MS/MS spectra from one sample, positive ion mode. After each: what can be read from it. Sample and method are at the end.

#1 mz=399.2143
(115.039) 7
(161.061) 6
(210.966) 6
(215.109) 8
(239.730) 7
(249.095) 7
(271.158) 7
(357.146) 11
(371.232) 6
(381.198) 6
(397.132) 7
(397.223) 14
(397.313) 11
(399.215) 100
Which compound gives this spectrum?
Ion formula C22H32NaO5+; adduct and structure open. Another ion of the same compound would help confirm this. Retention time: 5.4 min.

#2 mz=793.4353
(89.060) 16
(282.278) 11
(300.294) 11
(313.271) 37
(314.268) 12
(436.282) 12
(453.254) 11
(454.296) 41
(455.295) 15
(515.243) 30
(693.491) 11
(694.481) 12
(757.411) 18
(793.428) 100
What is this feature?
Losses from the precursor: 2 H2O to 757.411. Small ions: 89.060 C4H9O2+. Retention time: 5.8 min.

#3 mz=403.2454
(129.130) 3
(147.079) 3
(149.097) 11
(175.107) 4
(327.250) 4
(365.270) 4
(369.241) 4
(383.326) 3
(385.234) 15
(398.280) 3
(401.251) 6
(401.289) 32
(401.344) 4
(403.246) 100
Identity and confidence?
Best ion formula, uncertain: C22H36NaO5+. Retention time: 6.0 min.

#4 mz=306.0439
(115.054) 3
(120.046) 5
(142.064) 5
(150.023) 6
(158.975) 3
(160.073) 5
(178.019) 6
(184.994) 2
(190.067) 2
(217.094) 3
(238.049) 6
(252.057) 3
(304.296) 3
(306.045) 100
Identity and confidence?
Best ion formula, uncertain: C16H14Cl2NO+. A better scan would help confirm this. Retention time: 6.0 min.

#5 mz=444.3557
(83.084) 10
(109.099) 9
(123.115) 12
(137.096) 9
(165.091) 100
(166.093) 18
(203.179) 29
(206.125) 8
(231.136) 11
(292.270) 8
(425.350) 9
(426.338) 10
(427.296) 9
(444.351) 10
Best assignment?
Small ions: 137.096 C9H13O+. Retention time: 6.0 min.

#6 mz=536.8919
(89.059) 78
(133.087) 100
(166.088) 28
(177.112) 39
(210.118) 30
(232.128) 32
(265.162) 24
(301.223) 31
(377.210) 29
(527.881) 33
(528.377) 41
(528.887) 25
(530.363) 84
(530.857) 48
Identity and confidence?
Small ions: 89.059 C4H9O2+. Retention time: 6.7 min.

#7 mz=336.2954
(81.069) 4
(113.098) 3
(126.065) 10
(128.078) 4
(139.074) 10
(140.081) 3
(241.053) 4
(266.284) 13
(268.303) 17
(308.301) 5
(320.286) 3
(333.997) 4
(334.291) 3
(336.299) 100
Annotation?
Losses from the precursor: CO to 308.301. Small ions: 81.069 C6H9+. Retention time: 7.0 min.

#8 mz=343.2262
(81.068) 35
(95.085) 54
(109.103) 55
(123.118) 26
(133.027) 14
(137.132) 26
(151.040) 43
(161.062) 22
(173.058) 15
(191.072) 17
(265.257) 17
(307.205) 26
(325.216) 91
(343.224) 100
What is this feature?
Losses from the precursor: H2O to 325.216, 2 H2O to 307.205. Small ions: 137.132 C10H17+, 95.085 C7H11+. Retention time: 7.2 min.

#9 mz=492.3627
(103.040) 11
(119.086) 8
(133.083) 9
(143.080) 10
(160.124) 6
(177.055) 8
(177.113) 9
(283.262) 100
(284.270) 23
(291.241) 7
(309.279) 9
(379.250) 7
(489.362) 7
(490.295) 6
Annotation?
Best ion formula, uncertain: C26H51O8+. What was isolated is the M+1 isotope of that ion. Estimated probability 0.71. Retention time: 7.5 min.

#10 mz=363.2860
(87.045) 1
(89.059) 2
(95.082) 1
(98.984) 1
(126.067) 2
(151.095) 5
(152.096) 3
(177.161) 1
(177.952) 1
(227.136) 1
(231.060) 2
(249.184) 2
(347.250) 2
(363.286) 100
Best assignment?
Best ion formula, uncertain: C21H40NaO3+. Another ion of the same compound would help confirm this. Retention time: 7.7 min.

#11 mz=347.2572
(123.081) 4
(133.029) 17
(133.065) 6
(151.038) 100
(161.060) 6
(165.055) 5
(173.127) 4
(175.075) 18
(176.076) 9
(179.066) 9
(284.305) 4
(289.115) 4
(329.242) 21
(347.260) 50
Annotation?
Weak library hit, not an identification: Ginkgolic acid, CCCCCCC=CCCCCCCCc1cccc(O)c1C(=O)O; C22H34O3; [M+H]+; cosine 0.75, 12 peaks. Candidate ion formulas, none certain: C22H35O3+ (score 0.84, explains 44%). Under C22H35O3+: peaks explained: 175.075 C11H11O2+, 161.060 C10H9O2+, 151.038 C8H7O3+, 133.065 C9H9O+, 133.029 C8H5O2+, 123.081 C8H11O+. Retention time: 7.9 min.

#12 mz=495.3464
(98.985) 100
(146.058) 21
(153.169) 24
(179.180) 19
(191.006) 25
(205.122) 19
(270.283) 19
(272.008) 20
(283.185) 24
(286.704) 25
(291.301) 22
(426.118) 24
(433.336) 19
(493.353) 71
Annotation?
Unknown. Retention time: 8.5 min.

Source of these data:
Source: Homo sapiens
Mass spectrometer: maXis
Study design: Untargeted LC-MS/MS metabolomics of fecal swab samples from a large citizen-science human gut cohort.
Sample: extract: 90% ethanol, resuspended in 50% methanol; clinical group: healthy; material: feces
Data set: AmericanGut3K dataset
Accession: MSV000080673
